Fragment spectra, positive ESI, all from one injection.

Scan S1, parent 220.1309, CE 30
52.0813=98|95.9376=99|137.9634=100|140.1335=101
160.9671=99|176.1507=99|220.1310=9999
The ion is C11H19NNaO2+. This ion alone may not settle the call.

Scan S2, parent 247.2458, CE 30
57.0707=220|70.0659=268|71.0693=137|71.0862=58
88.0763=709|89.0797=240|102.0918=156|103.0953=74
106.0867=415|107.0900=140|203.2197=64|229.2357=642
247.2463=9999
Neutral losses: H2O to 229.2357.

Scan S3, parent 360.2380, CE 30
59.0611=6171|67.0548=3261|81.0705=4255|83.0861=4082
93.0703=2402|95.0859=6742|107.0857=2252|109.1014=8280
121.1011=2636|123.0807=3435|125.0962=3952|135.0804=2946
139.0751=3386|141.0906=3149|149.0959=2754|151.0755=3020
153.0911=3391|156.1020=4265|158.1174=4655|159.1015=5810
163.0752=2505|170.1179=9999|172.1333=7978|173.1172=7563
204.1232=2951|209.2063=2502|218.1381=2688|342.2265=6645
Ion formula probably C18H34NO6+. Estimated probability 0.58.
Assigned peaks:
m/z 67.0548 C5H7+
m/z 81.0705 C6H9+
m/z 83.0861 C6H11+
m/z 93.0703 C7H9+
m/z 95.0859 C7H11+
m/z 107.0857 C8H11+
m/z 109.1014 C8H13+
m/z 121.1011 C9H13+
m/z 123.0807 C8H11O+
m/z 125.0962 C8H13O+
m/z 135.0804 C9H11O+
m/z 139.0751 C8H11O2+
m/z 141.0906 C8H13O2+
m/z 149.0959 C10H13O+
m/z 151.0755 C9H11O2+
m/z 153.0911 C9H13O2+
m/z 156.1020 C8H14NO2+
m/z 158.1174 C8H16NO2+
m/z 159.1015 C8H15O3+
m/z 163.0752 C10H11O2+
m/z 170.1179 C9H16NO2+
m/z 172.1333 C9H18NO2+
m/z 173.1172 C9H17O3+
m/z 204.1232 C9H18NO4+

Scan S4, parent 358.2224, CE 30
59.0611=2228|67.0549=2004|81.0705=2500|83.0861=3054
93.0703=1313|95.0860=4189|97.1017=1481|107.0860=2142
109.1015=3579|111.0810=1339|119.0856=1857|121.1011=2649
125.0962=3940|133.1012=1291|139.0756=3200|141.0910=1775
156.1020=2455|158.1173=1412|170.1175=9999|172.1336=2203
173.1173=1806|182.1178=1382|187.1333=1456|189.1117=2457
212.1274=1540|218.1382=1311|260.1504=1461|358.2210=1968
Ion formula probably C18H32NO6+. Estimated probability 0.65.
Assigned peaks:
m/z 67.0549 C5H7+
m/z 81.0705 C6H9+
m/z 83.0861 C6H11+
m/z 93.0703 C7H9+
m/z 95.0860 C7H11+
m/z 97.1017 C7H13+
m/z 107.0860 C8H11+
m/z 109.1015 C8H13+
m/z 111.0810 C7H11O+
m/z 119.0856 C9H11+
m/z 121.1011 C9H13+
m/z 125.0962 C8H13O+
m/z 133.1012 C10H13+
m/z 139.0756 C8H11O2+
m/z 141.0910 C8H13O2+
m/z 156.1020 C8H14NO2+
m/z 158.1173 C8H16NO2+
m/z 170.1175 C9H16NO2+
m/z 172.1336 C9H18NO2+
m/z 173.1173 C9H17O3+
m/z 182.1178 C10H16NO2+
m/z 187.1333 C10H19O3+
m/z 260.1504 C12H22NO5+ (C6H10O lost)
m/z 358.2210 C18H32NO6+ (precursor)

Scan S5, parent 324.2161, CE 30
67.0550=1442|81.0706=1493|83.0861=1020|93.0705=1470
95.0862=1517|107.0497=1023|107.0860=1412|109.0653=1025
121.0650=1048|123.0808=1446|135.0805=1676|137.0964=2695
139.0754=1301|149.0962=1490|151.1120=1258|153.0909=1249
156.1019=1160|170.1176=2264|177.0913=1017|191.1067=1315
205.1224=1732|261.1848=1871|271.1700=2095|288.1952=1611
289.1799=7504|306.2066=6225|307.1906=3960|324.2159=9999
Neutral losses: NH3 to 307.1906, H2O to 306.2066, H2O + NH3 to 289.1799, 2 H2O to 288.1952. Tentative formulas, best first: C18H30NO4+, score 0.64. Under C18H30NO4+: main product ions: 307.1906 C18H27O4+, 306.2066 C18H28NO3+, 289.1799 C18H25O3+, 271.1700 C18H23O2+, 205.1224 C13H17O2+, 191.1067 C12H15O2+, 177.0913 C11H13O2+, 170.1176 C9H16NO2+, 156.1019 C8H14NO2+, 153.0909 C9H13O2+, 151.1120 C10H15O+, 149.0962 C10H13O+, 139.0754 C8H11O2+, 137.0964 C9H13O+, 135.0805 C9H11O+, 123.0808 C8H11O+, 121.0650 C8H9O+, 109.0653 C7H9O+, 107.0860 C8H11+, 107.0497 C7H7O+, 95.0862 C7H11+, 93.0705 C7H9+, 83.0861 C6H11+, 81.0706 C6H9+, 67.0550 C5H7+.

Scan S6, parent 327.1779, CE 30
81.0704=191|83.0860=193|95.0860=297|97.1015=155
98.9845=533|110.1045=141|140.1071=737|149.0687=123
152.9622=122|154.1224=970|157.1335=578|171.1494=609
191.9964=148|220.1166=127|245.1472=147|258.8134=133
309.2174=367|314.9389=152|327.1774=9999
Small ions: 171.1494 C9H19N2O+, 140.1071 C8H14NO+, 97.1015 C7H13+, 95.0860 C7H11+, 83.0860 C6H11+, 81.0704 C6H9+.

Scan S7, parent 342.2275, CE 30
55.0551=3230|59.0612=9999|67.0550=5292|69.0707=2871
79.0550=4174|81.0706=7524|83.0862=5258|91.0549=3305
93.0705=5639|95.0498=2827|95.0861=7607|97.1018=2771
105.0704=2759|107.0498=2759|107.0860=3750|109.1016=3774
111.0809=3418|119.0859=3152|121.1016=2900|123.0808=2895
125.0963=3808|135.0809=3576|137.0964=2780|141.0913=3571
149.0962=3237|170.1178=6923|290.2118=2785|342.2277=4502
Ion formula probably C18H32NO5+. Estimated probability 0.57.
Assigned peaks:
m/z 55.0551 C4H7+
m/z 67.0550 C5H7+
m/z 69.0707 C5H9+
m/z 79.0550 C6H7+
m/z 81.0706 C6H9+
m/z 83.0862 C6H11+
m/z 91.0549 C7H7+
m/z 93.0705 C7H9+
m/z 95.0498 C6H7O+
m/z 95.0861 C7H11+
m/z 97.1018 C7H13+
m/z 105.0704 C8H9+
m/z 107.0498 C7H7O+
m/z 107.0860 C8H11+
m/z 109.1016 C8H13+
m/z 111.0809 C7H11O+
m/z 119.0859 C9H11+
m/z 121.1016 C9H13+
m/z 123.0808 C8H11O+
m/z 125.0963 C8H13O+
m/z 135.0809 C9H11O+
m/z 137.0964 C9H13O+
m/z 141.0913 C8H13O2+
m/z 149.0962 C10H13O+
m/z 170.1178 C9H16NO2+
m/z 342.2277 C18H32NO5+ (precursor)

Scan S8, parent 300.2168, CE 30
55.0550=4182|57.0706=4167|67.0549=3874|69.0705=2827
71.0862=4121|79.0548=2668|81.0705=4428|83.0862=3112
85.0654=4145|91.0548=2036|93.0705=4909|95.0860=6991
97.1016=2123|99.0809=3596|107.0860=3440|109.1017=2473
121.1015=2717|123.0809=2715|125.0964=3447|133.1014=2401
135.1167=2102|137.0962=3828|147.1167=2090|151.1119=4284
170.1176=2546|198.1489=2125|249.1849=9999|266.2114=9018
Ion formula probably C16H30NO4+. Estimated probability 0.80.
Assigned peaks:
m/z 55.0550 C4H7+
m/z 57.0706 C4H9+
m/z 67.0549 C5H7+
m/z 69.0705 C5H9+
m/z 71.0862 C5H11+
m/z 79.0548 C6H7+
m/z 81.0705 C6H9+
m/z 83.0862 C6H11+
m/z 85.0654 C5H9O+
m/z 91.0548 C7H7+
m/z 93.0705 C7H9+
m/z 95.0860 C7H11+
m/z 97.1016 C7H13+
m/z 99.0809 C6H11O+
m/z 107.0860 C8H11+
m/z 109.1017 C8H13+
m/z 121.1015 C9H13+
m/z 123.0809 C8H11O+
m/z 125.0964 C8H13O+
m/z 133.1014 C10H13+
m/z 135.1167 C10H15+
m/z 137.0962 C9H13O+
m/z 147.1167 C11H15+
m/z 151.1119 C10H15O+
m/z 170.1176 C9H16NO2+
m/z 198.1489 C11H20NO2+
